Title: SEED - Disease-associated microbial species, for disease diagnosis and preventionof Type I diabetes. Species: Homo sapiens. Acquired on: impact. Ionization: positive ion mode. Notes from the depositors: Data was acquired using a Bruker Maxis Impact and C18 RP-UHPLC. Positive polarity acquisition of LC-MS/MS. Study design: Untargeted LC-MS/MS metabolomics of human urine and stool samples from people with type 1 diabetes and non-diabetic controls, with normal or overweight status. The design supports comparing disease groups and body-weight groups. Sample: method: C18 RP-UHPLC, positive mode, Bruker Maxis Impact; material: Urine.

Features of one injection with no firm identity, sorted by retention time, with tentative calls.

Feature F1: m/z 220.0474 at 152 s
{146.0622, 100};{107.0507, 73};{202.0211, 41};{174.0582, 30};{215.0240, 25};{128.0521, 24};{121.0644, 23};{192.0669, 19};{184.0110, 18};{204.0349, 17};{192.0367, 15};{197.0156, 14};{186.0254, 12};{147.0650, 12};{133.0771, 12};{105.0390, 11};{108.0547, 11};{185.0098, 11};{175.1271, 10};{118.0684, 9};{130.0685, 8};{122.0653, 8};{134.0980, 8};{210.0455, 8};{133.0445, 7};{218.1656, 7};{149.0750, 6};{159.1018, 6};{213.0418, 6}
Probably not a sample metabolite as such: calcium adduct ion, CaC10H14NS+.

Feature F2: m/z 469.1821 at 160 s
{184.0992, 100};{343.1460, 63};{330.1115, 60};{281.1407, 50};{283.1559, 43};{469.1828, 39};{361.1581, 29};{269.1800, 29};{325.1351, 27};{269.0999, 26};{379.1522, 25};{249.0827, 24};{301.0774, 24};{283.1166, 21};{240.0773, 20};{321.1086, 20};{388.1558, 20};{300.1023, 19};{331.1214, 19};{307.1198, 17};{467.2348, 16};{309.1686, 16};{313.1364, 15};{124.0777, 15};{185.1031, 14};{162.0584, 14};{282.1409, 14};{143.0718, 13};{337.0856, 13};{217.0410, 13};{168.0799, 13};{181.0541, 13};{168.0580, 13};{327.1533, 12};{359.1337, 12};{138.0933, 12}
By mass alone: 138.0933 C8H12NO+, 124.0777 C7H10NO+. Formula: undetermined. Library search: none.

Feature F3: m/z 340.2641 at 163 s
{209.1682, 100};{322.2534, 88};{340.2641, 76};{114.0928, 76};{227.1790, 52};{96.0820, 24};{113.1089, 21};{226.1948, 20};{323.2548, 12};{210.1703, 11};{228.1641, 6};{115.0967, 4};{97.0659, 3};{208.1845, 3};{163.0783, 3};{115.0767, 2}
The ion is C18H34N3O3+.

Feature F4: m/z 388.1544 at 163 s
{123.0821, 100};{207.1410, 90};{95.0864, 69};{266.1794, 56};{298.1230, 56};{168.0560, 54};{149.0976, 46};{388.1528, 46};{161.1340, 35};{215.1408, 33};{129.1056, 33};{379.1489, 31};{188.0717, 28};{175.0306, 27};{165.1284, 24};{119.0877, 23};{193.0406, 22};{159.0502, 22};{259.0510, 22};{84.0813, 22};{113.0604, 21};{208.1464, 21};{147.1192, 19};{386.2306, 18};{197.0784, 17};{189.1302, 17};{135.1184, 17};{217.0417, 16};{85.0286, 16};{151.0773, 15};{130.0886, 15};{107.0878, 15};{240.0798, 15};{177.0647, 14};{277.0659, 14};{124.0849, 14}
By mass alone: 135.1184 C10H15+, 95.0864 C7H11+, 84.0813 C5H10N+. Commonly read as 84.0813 (lysine or pipecolate immonium), though other structures fit. Formula: undetermined. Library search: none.

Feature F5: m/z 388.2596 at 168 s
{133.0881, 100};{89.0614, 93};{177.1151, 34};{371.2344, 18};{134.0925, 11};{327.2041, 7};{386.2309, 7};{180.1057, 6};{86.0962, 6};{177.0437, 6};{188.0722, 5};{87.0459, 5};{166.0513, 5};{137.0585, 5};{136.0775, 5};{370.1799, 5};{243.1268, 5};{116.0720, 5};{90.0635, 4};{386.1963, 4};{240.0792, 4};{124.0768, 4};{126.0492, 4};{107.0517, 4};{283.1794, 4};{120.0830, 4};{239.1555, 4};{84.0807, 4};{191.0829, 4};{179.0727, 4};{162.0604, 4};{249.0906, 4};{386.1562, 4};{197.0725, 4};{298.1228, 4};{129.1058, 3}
The ion is C16H38NO9+. A better scan would help confirm this.
Fragment ions: m/z 327.2041 C14H31O8+; m/z 166.0513 C8H8NO3+; m/z 137.0585 C8H9O2+; m/z 89.0614 C4H9O2+; m/z 87.0459 C4H7O2+

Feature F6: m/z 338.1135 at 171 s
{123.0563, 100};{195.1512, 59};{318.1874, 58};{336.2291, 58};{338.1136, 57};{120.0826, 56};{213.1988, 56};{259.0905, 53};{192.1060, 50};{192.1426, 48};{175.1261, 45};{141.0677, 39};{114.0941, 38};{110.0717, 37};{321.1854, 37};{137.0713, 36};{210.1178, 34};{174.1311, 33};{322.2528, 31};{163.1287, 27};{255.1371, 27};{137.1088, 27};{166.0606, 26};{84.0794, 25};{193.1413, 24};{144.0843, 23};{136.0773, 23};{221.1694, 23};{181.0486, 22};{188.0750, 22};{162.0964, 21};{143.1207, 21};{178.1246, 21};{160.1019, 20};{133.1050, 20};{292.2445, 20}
By mass alone: 137.1088 C8H13N2+, 84.0794 C5H10N+. Commonly read as 84.0794 (lysine or pipecolate immonium), though other structures fit. Formula: undetermined. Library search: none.

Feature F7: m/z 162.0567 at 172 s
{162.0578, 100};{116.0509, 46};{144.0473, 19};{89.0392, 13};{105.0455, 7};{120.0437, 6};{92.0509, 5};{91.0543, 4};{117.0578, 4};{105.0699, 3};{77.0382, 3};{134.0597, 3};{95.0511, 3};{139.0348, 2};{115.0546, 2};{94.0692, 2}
Precursor loses H2O to 144.0473, CH2O2 to 116.0509. By mass alone: 95.0511 C6H7O+. Formula: undetermined. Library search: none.

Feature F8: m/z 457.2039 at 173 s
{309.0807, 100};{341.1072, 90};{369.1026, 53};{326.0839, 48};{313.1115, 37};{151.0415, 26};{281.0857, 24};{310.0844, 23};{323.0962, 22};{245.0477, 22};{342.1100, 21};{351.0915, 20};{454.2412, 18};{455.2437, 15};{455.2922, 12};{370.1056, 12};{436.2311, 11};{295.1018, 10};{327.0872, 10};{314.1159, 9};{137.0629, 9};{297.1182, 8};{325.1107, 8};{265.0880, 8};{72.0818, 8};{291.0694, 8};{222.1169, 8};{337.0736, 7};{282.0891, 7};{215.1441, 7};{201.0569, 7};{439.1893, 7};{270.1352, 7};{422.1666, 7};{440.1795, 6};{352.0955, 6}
Ion formula probably C27H26FN4O2+.
Possible structures for C27H25FN4O2 [M+H]+ (probability): NCCCCNC(=O)c1ccc(C=C2C(=O)N(c3ccc(F)cc3)N=C2c2ccccc2)cc1 (in silico) 12%; not listed 88%
Fragment ions: m/z 440.1795 C27H23FN3O2+; m/z 439.1893 C27H24FN4O+; m/z 422.1666 C27H21FN3O+; m/z 369.1026 C23H14FN2O2+; m/z 297.1182 C16H14FN4O+; m/z 295.1018 C16H12FN4O+; m/z 291.0694 C16H8FN4O+; m/z 265.0880 C15H10FN4+; m/z 201.0569 C10H6FN4+; m/z 151.0415 C6H4FN4+; m/z 72.0818 C4H10N+

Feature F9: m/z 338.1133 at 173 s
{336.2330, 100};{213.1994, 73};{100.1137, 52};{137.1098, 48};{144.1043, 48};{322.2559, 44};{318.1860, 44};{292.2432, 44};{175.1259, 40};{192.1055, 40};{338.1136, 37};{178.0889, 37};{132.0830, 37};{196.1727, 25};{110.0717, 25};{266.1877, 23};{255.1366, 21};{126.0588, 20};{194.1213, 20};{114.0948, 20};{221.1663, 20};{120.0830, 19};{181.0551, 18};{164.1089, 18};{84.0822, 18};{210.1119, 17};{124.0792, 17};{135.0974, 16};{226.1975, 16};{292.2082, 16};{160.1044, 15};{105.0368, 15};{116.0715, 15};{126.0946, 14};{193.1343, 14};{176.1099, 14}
By mass alone: 116.0715 C5H10NO2+, 100.1137 C6H14N+, 84.0822 C5H10N+. Commonly read as 84.0822 (lysine or pipecolate immonium), though other structures fit. Formula: undetermined. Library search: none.

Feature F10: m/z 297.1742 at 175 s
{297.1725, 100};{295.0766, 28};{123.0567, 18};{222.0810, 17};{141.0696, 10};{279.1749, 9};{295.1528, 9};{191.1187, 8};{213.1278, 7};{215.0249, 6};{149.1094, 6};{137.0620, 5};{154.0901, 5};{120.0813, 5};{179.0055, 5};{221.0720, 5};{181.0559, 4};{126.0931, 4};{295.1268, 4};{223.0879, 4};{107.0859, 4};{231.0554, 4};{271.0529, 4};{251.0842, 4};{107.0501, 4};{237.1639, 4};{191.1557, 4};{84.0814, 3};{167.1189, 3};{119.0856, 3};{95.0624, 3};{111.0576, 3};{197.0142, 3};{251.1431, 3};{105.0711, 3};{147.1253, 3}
By mass alone: 147.1253 C5H15N4O+, 126.0931 C7H12NO+, 95.0624 C5H7N2+, 84.0814 C5H10N+. Formula: undetermined. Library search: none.

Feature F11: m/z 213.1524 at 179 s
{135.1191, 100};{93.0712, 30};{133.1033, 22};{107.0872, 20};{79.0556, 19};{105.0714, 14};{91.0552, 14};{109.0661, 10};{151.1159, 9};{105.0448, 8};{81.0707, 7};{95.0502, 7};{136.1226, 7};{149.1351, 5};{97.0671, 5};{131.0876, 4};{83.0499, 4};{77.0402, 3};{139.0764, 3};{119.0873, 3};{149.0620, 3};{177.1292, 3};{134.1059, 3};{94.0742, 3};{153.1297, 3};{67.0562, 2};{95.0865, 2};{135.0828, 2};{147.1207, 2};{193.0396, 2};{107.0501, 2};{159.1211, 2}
By mass alone: 107.0872 C8H11+, 79.0556 C6H7+. Formula: undetermined. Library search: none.

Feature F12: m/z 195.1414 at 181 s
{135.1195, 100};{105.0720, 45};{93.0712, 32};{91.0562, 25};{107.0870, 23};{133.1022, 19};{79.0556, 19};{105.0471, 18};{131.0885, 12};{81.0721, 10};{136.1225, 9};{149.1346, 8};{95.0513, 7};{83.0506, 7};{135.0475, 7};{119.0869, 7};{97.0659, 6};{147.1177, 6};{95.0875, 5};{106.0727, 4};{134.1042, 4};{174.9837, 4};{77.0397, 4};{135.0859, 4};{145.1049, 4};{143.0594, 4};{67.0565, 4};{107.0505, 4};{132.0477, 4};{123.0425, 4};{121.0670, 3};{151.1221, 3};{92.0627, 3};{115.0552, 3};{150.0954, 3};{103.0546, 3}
Precursor loses C2H4O2 to 135.1195. By mass alone: 107.0870 C8H11+, 95.0875 C7H11+, 93.0712 C7H9+, 79.0556 C6H7+. Formula: undetermined. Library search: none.

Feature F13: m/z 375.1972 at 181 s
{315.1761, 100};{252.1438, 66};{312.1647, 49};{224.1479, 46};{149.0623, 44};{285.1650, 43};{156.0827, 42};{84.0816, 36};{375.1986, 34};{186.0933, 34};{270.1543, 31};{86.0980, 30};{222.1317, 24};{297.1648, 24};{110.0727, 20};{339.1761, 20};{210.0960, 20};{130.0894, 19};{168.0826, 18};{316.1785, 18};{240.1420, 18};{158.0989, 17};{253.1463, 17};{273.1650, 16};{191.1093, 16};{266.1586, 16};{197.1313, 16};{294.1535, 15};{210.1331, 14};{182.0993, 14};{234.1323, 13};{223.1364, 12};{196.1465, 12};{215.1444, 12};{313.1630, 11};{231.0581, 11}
Precursor loses 2 H2O to 339.1761, C2H4O2 to 315.1761. By mass alone: 86.0980 C5H12N+, 84.0816 C5H10N+. Commonly read as 86.0980 (leucine or isoleucine immonium), 84.0816 (lysine or pipecolate immonium), though other structures fit. Ranked ion formulas (unconfirmed): C17H31N2O5S+, score 0.13. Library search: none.

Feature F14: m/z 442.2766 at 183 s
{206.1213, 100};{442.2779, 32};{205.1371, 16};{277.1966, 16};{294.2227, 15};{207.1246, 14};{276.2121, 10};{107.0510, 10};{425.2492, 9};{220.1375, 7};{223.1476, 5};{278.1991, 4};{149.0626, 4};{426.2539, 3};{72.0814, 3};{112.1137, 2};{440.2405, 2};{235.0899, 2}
Ranked ion formulas (unconfirmed): C22H40N3O4S+, score 0.36; C23H41NO5P+, score 0.34. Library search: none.

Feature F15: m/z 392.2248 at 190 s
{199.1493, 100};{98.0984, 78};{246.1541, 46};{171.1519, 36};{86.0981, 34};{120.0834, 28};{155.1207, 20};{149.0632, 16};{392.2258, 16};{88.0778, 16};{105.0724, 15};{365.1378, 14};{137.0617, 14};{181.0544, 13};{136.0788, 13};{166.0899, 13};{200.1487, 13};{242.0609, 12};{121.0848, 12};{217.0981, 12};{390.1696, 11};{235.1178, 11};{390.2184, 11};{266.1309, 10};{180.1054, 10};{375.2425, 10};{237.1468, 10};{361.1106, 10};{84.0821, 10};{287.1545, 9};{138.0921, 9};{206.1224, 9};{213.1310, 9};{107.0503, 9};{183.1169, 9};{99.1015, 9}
By mass alone: 98.0984 C6H12N+, 86.0981 C5H12N+, 84.0821 C5H10N+. Commonly read as 86.0981 (leucine or isoleucine immonium), though other structures fit. Ranked ion formulas (unconfirmed): C22H34NO3S+, score 0.34. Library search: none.

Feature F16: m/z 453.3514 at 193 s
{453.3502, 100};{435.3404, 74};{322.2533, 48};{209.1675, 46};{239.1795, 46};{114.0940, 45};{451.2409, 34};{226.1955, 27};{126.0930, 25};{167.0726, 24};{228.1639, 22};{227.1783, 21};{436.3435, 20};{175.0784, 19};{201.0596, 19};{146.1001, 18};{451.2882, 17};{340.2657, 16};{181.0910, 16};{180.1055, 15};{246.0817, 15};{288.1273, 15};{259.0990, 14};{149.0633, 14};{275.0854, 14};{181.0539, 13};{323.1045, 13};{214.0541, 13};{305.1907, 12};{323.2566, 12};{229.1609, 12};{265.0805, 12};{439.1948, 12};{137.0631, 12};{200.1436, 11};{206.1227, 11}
Precursor loses H2O to 435.3404. Formula: undetermined. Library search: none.
